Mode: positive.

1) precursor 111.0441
strong (>30%): 111.0443 [C6H7O2+ (precursor)] 55.0551 [C4H7+] 83.0503 [C5H7O+]
medium (5-30%): 93.0707 97.8703 91.0543
Call: Ion formula C6H7O2+; adduct and structure open. This scan alone may not settle the call. tR 303 s. CE 30.

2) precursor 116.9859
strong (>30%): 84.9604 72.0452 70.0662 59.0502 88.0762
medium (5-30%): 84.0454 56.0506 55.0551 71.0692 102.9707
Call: Precursor loses CH4O to 84.9604. tR 302 s. CE 30.

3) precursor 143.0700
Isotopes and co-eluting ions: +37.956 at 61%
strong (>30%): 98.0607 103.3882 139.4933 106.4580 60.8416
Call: Best ion formula, uncertain: C7H11O3+. Possibly formed in the source. tR 301 s. CE 30.

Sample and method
Organism or sample type: Homo sapiens
Mass spectrometer: Agilent 6545 QTOF
Material: breast cancer cells
Extract: 80% methanol
Genotype: control (empty vector)
Strain: MDA-MB-231
Sample: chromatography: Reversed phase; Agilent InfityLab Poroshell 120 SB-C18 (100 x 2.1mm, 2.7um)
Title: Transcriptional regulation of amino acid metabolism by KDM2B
